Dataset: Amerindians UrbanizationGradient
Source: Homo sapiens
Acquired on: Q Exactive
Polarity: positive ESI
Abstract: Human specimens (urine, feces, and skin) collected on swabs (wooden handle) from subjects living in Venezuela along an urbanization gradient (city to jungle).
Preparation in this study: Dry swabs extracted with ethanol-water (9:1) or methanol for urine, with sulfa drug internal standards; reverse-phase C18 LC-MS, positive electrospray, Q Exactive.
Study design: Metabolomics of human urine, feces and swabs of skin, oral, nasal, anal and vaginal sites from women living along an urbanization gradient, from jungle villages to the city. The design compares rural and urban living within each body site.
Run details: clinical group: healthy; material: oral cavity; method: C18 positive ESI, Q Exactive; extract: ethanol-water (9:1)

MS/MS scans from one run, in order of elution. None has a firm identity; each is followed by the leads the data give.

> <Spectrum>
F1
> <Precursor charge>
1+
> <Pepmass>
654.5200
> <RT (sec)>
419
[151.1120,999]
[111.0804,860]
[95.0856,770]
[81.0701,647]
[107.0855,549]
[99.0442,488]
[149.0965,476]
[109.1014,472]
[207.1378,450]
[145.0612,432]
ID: Small ions: 151.1120 C10H15O+, 149.0965 C10H13O+, 109.1014 C8H13+, 107.0855 C8H11+, 99.0442 C5H7O2+, 95.0856 C7H11+, 81.0701 C6H9+. Ranked ion formulas (unconfirmed): C40H68N3O4+ (100% of fragment height).

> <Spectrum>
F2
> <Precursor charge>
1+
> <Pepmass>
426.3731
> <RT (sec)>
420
[426.3738,999] C29H48NO+ precursor
[159.1171,346] C12H15+
[367.3366,331] C27H43+ (loss of C2H5NO)
[384.3632,315] C27H46N+ (loss of C2H2O)
[95.0857,143] C7H11+
[109.1014,90] C8H13+
[147.1170,88] C11H15+
[81.0701,80] C6H9+
[173.1330,77] C13H17+
[161.1330,76] C12H17+
ID: Ion formula probably C29H48NO+. Likely class: Steroids and steroid derivatives. Estimated probability 0.76.
Structure candidates, most likely first: CC(=O)NC1CCC2(C)C(=CC=C3C2CCC2(C)C3CCC2C(C)CCCC(C)C)C1 as [M+H]+, p=0.07; CC(=O)NC1CC2C3CCC(C(C)CCCC(C)C)C3(C)CCC2C2(C)CCC(O)CC12O as [M+H-2H2O]+, p=0.04; none of these, p=0.89

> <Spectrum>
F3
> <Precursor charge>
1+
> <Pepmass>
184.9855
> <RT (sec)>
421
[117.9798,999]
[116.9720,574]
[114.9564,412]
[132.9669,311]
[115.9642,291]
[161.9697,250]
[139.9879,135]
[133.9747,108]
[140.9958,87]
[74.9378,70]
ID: Likely inorganic or metal-containing ion. Estimated probability 0.80.

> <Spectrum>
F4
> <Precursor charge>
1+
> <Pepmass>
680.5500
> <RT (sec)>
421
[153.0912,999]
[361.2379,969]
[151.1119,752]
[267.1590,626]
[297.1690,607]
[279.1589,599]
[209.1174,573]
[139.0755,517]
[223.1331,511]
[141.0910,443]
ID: Unknown.

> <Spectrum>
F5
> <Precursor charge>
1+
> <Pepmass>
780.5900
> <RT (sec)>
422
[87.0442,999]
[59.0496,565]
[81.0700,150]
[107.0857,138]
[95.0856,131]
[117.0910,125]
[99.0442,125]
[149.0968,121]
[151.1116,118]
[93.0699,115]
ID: Small ions: 149.0968 C10H13O+, 107.0857 C8H11+, 95.0856 C7H11+, 93.0699 C7H9+, 87.0442 C4H7O2+, 81.0700 C6H9+, 59.0496 C3H7O+.

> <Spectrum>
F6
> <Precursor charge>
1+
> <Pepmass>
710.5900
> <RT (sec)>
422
[183.1019,999] C10H15O3+
[263.1638,899] C16H23O3+
[89.0597,649]
[81.0700,547] C6H9+
[111.0806,517] C7H11O+
[109.1013,504] C8H13+
[147.1172,495] C11H15+
[151.1123,480] C10H15O+
[133.1013,469]
[135.1172,463] C10H15+
ID: Ion formula probably C42H80NO7+. Another ion of the same compound would help confirm this. Estimated probability 0.52.

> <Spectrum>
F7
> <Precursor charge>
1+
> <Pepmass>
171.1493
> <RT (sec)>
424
[171.1494,999] C9H19N2O+ precursor
[89.0711,819] C3H9N2O+ (loss of C6H10)
[72.0447,501] C3H6NO+ (loss of C6H13N)
[83.0858,154] C6H11+ (loss of C3H8N2O)
[55.0547,64] C4H7+ (loss of C5H12N2O)
[130.0609,18]
[111.0807,18]
[69.0707,16]
[97.1014,14]
[128.1433,13]
ID: C9H19N2O+; most likely C9H18N2O as [M+H]+. No structure assigned. Estimated probability 0.90.
Structure candidates for C9H18N2O [M+H]+, most likely first: 3-Cyclohexyl-1,1-dimethylurea, CN(C)C(=O)NC1CCCCC1, p=0.28; none of these, p=0.72

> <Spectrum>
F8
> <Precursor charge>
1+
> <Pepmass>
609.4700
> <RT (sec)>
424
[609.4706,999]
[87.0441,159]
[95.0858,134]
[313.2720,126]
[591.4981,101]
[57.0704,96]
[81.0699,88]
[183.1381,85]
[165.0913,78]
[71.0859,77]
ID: Small ions: 95.0858 C7H11+, 87.0441 C4H7O2+, 81.0699 C6H9+, 71.0859 C5H11+, 57.0704 C4H9+.

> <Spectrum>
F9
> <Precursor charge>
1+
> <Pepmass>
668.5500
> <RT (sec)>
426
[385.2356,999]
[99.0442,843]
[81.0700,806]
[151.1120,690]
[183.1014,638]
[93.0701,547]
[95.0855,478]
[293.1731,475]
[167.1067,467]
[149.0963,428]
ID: Small ions: 151.1120 C10H15O+, 149.0963 C10H13O+, 95.0855 C7H11+, 93.0701 C7H9+, 81.0700 C6H9+.

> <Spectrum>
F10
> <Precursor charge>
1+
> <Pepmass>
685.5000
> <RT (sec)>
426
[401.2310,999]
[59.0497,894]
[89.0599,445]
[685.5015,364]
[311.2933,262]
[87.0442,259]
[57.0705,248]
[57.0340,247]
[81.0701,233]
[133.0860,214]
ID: Small ions: 89.0599 C4H9O2+, 87.0442 C4H7O2+, 81.0701 C6H9+, 59.0497 C3H7O+, 57.0705 C4H9+, 57.0340 C3H5O+. Commonly read as 89.0599 (polyethylene glycol unit), though other structures fit.

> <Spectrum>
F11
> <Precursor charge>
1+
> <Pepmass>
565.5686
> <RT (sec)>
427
[282.2787,999] C18H36NO+
[310.3097,992] C20H40NO+
[309.3261,324] C20H41N2+
[281.2948,308] C18H37N2+
[299.3055,243] C18H39N2O+
[89.0598,173]
[327.3367,170] C20H43N2O+
[133.0863,83]
[565.5671,80] C36H73N2O2+ precursor
[57.0705,67] C4H9+
ID: Likely N-[2-(hexadecanoylamino)ethyl]octadecanamide, CCCCCCCCCCCCCCCCCC(=O)NCCNC(=O)CCCCCCCCCCCCCCC or a close isomer (C36H72N2O2, [M+H]+). Estimated probability 0.72.
Structure candidates for C36H72N2O2 [M+H]+, most likely first: N-[2-(hexadecanoylamino)ethyl]octadecanamide, CCCCCCCCCCCCCCCCCC(=O)NCCNC(=O)CCCCCCCCCCCCCCC, p=0.72; none of these, p=0.28

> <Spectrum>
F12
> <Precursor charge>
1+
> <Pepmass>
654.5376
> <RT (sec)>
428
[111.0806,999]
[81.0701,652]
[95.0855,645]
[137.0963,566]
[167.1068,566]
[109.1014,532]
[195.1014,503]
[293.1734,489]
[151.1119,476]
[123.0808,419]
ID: Small ions: 111.0806 C7H11O+, 109.1014 C8H13+, 95.0855 C7H11+, 81.0701 C6H9+.

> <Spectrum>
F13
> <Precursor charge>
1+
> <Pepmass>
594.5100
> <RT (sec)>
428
[310.3092,999] C20H40NO+
[142.9387,824]
[211.1332,330] C12H19O3+
[99.0442,319] C5H7O2+
[309.3268,276]
[311.3129,260]
[193.1227,223] C12H17O2+
[264.2683,223] C18H34N+
[327.3371,214]
[133.1012,167]
ID: Ion formula probably C36H68NO5+. This scan alone may not settle the call. Estimated probability 0.73.

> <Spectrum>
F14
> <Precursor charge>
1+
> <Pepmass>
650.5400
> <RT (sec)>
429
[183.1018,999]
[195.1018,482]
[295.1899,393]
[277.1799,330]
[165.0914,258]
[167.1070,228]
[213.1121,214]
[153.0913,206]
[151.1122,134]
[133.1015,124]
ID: Small ions: 151.1122 C10H15O+.

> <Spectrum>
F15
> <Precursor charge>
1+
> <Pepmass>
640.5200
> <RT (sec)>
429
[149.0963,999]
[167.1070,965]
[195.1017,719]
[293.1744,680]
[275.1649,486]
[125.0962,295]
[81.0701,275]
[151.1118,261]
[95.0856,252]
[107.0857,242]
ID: Small ions: 149.0963 C10H13O+, 107.0857 C8H11+, 95.0856 C7H11+, 81.0701 C6H9+.
